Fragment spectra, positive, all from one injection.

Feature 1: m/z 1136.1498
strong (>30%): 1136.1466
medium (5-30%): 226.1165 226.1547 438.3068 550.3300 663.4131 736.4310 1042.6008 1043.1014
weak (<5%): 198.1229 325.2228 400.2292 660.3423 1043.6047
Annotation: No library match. No confident formula. RT = 3.6 min

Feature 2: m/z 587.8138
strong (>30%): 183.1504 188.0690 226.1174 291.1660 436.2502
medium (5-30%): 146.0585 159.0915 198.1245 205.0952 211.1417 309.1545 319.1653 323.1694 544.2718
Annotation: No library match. No confident formula. Fragments with one fitting formula: 159.0915 C10H11N2+. Commonly read as 159.0915 (tryptophan immonium), though other structures fit. RT = 3.7 min

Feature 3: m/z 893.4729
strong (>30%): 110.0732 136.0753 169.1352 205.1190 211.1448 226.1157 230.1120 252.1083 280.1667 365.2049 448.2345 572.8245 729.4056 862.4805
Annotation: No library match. No confident formula. RT = 4.0 min

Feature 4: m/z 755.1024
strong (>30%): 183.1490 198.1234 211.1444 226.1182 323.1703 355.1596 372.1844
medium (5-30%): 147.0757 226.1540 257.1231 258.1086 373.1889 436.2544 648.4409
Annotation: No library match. No confident formula. Fragments with one fitting formula: 147.0757 C5H11N2O3+. RT = 4.1 min

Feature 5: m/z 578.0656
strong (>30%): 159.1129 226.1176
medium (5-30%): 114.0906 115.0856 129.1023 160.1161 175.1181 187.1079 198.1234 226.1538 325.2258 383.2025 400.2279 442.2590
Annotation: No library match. No confident formula. Fragments with one fitting formula: 159.1129 C7H15N2O2+, 129.1023 C6H13N2O+. RT = 3.6 min

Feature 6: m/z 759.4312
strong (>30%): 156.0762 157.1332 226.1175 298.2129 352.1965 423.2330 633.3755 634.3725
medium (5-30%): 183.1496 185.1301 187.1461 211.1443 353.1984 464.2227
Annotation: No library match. No confident formula. Fragments with one fitting formula: 156.0762 C6H10N3O2+. RT = 4.2 min

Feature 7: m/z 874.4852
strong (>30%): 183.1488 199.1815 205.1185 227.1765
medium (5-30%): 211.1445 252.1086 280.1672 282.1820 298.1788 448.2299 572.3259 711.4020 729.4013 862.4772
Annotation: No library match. No confident formula. RT = 4.3 min

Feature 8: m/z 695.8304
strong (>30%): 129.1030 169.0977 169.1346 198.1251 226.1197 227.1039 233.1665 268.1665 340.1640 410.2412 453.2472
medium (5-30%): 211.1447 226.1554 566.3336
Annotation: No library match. No confident formula. Fragments with one fitting formula: 129.1030 C6H13N2O+. RT = 4.3 min

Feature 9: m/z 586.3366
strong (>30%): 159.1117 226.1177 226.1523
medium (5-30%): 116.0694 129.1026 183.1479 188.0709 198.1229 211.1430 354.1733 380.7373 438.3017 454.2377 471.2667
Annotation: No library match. No confident formula. Fragments with one fitting formula: 129.1026 C6H13N2O+. RT = 3.7 min

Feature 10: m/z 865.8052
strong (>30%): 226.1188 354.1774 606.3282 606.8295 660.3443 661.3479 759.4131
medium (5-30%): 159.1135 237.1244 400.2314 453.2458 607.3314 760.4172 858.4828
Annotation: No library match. No confident formula. RT = 3.6 min

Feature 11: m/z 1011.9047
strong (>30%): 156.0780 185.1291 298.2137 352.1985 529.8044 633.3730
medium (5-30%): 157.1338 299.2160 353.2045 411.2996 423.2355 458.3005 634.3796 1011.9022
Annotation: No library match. No confident formula. Fragments with one fitting formula: 157.1338 C8H17N2O+. RT = 4.2 min

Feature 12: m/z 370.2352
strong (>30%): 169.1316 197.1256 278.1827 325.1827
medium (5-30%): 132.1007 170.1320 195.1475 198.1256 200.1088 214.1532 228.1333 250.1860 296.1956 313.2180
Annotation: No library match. No confident formula. RT = 3.8 min

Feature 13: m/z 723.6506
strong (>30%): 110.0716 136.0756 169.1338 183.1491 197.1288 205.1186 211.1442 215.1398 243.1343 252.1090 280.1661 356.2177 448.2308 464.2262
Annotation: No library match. No confident formula. Fragments with one fitting formula: 169.1338 C9H17N2O+. RT = 4.0 min

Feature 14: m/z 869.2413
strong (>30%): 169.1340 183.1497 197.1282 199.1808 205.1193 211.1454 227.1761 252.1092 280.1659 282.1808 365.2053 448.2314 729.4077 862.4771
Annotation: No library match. No confident formula. Fragments with one fitting formula: 169.1340 C9H17N2O+. RT = 4.3 min

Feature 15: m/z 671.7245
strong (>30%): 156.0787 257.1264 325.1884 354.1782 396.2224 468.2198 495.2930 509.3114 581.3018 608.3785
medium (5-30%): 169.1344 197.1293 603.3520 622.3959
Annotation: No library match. No confident formula. Fragments with one fitting formula: 169.1344 C9H17N2O+. RT = 4.3 min

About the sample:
Species: Homo sapiens
MS platform: maXis
Sample metadata: extract: methanol-water (4:1); material: breast milk; method: positive ESI, C18 RP-UPLC, maXis Impact, 10 uL injection; clinical group: healthy
Repository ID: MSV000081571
